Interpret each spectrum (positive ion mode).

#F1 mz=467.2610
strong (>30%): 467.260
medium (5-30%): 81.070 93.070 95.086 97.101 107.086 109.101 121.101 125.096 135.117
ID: Fragments with one fitting formula: 107.086 C8H11+, 95.086 C7H11+, 81.070 C6H9+. Formula candidates: C20H39N2O10+, score 0.25. Retention time: 320 s.

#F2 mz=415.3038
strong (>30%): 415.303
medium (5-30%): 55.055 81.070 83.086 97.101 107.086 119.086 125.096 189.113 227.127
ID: Fragments with one fitting formula: 125.096 C8H13O+, 119.086 C9H11+, 97.101 C7H13+. Formula candidates: C23H43O6+, score 0.45. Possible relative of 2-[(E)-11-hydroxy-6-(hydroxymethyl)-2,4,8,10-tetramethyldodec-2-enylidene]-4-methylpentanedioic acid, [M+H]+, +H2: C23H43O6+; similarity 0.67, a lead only. Retention time: 321 s.

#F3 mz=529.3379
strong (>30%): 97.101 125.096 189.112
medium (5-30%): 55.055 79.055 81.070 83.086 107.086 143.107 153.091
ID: Tentative composition C28H49O9+. This ion alone may not settle the call. (p = 0.53). Retention time: 321 s.

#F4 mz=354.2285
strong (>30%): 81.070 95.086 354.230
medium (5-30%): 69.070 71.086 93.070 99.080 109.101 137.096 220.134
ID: Peaks explained: 137.096 C9H13O+, 99.080 C6H11O+, 95.086 C7H11+, 81.070 C6H9+. Tentative composition C19H32NO5+. (p = 0.79). Retention time: 322 s.

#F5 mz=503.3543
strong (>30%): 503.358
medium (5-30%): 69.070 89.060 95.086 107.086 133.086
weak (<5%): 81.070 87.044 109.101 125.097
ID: Tentative composition C25H52NaO8+. This ion alone may not settle the call. (p = 0.55). Retention time: 323 s.

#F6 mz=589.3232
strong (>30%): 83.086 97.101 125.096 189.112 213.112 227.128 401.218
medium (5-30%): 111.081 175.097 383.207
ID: Assigned ions: 227.128 C12H19O4+, 125.096 C8H13O+, 97.101 C7H13+. Tentative composition C29H49O12+. Retention time: 323 s.

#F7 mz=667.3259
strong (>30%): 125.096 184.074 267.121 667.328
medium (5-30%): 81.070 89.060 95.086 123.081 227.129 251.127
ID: Fragments with one fitting formula: 125.096 C8H13O+, 95.086 C7H11+, 81.070 C6H9+. Retention time: 323 s.

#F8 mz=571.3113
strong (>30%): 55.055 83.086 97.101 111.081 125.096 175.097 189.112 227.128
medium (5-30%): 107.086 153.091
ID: Likely formula C29H46O11 ([M+H]+, ion C29H47O11+). (p = 0.76). Retention time: 324 s.

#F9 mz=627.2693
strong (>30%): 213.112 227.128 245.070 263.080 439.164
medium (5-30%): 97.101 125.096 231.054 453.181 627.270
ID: The ion is C36H39N2O8+. A better scan would help confirm this. (p = 0.92). Retention time: 324 s.
Ranked candidates for C18H19NO4 [2M+H]+: 30% Coumarin 314, CCOC(=O)c1cc2cc3c4c(c2oc1=O)CCCN4CCC3; 70% something else

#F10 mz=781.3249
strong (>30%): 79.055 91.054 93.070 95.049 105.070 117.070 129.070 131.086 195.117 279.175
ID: Likely formula C36H54O17 ([M+Na]+, ion C36H54NaO17+). This ion alone may not settle the call. (p = 0.79). Retention time: 324 s.

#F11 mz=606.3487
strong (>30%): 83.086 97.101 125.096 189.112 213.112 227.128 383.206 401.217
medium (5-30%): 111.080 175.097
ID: Fragment formulas: 401.217 C20H33O8+, 227.128 C12H19O4+, 213.112 C11H17O4+, 189.112 C9H17O4+, 125.096 C8H13O+, 83.086 C6H11+. Tentative composition C29H52NO12+. Retention time: 324 s.

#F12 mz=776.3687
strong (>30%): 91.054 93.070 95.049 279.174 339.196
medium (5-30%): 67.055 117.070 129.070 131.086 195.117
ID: Main product ions: 339.196 C22H27O3+, 279.174 C20H23O+, 95.049 C6H7O+. Likely formula C36H54O17 ([M+NH4]+, ion C36H58NO17+). (p = 0.84). Retention time: 325 s.

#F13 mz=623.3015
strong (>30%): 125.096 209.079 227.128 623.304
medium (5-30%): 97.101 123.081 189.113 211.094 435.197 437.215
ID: Tentative composition C30H48NaO12+. (p = 0.58). Retention time: 325 s.

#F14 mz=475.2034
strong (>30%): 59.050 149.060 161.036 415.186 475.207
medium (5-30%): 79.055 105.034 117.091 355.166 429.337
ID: Fragments with one fitting formula: 117.091 C6H13O2+, 79.055 C6H7+, 59.050 C3H7O+. Retention time: 326 s.

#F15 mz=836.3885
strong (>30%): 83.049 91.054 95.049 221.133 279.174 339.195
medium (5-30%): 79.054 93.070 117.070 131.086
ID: Fragments with one fitting formula: 95.049 C6H7O+, 91.054 C7H7+, 83.049 C5H7O+. Commonly read as 91.054 (benzyl or tropylium), though other structures fit. Retention time: 326 s.

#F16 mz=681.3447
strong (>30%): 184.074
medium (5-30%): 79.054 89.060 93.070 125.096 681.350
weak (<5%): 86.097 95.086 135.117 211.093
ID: Fragments with one fitting formula: 125.096 C8H13O+, 89.060 C4H9O2+, 79.054 C6H7+. Retention time: 326 s.

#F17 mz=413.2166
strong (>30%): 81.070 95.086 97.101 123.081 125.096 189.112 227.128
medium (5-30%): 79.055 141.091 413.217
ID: Fragments with one fitting formula: 125.096 C8H13O+, 123.081 C8H11O+, 95.086 C7H11+. Formula candidates: C21H33O8+, score 0.82. The first would be C21H32O8 as [M+H]+. Retention time: 326 s.

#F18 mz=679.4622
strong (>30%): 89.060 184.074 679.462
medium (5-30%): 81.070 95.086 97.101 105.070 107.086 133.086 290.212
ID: Fragments with one fitting formula: 133.086 C6H13O3+, 97.101 C7H13+, 89.060 C4H9O2+. Commonly read as 133.086 (polyethylene glycol unit), 89.060 (polyethylene glycol unit), though other structures fit. Retention time: 327 s.

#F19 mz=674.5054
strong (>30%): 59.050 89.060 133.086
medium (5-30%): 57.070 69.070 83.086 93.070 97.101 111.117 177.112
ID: Fragments: 133.086 C6H13O3+, 89.060 C4H9O2+, 59.050 C3H7O+. Tentatively CCCCCCCCCCCOCCOCCOCCOCCOCCOCCOCCOCCOCCOCCOCCO or a related isomer (C33H68O12, [M+NH4]+). (p = 0.51). Retention time: 327 s.

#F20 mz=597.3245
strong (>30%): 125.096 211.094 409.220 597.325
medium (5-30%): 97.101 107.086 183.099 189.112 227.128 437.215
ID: Main product ions: 409.220 C20H34NaO7+, 211.094 C9H16NaO4+, 125.096 C8H13O+. Tentative composition C29H50NaO11+. Retention time: 327 s.

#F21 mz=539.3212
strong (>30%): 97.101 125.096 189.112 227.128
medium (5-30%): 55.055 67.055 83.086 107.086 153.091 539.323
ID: Tentative composition C29H47O9+. This ion alone may not settle the call. (p = 0.88). Retention time: 328 s.

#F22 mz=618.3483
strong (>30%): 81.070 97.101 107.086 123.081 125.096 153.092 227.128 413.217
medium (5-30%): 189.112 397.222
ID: Tentative composition C30H52NO12+. This ion alone may not settle the call. (p = 0.73). Retention time: 328 s.

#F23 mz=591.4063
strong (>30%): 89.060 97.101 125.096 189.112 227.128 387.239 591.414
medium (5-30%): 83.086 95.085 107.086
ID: Fragments with one fitting formula: 125.096 C8H13O+, 97.101 C7H13+, 89.060 C4H9O2+. Commonly read as 89.060 (polyethylene glycol unit), though other structures fit. Retention time: 328 s.

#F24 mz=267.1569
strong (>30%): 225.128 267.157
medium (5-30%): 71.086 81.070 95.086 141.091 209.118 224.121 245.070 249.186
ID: The ion is C13H24NaO4+. This ion alone may not settle the call. Retention time: 329 s.

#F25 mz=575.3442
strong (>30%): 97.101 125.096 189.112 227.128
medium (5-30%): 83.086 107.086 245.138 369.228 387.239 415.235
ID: Tentative composition C29H51O11+. Retention time: 329 s.

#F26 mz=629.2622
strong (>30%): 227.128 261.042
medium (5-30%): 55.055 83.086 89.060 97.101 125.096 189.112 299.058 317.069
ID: Fragments with one fitting formula: 125.096 C8H13O+, 97.101 C7H13+, 55.055 C4H7+. Retention time: 329 s.

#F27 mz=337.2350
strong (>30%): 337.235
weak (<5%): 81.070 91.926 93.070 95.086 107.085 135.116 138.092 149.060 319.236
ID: Likely formula C18H34O4 ([M+Na]+, ion C18H34NaO4+). A better scan would help confirm this. (p = 0.87). Retention time: 330 s.

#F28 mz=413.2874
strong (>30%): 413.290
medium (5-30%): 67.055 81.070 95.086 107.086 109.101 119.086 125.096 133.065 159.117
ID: Fragments with one fitting formula: 125.096 C8H13O+, 95.086 C7H11+, 81.070 C6H9+. Formula candidates: C27H41OS+, score 0.13. Retention time: 330 s.

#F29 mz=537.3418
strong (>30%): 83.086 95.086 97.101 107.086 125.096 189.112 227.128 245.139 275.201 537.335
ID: Tentative composition C30H49O8+. This ion alone may not settle the call. (p = 0.78). Retention time: 331 s.

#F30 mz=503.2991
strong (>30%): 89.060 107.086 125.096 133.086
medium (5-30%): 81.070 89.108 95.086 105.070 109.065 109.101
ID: Tentative composition C27H44NaO7+. This ion alone may not settle the call. (p = 0.74). Retention time: 332 s.

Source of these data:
Species: Homo sapiens
Instrument: Q Exactive
Swab type: S3
Method: C18 RP-UHPLC Q Exactive positive
Extract: 50% ethanol
Material: feces
Data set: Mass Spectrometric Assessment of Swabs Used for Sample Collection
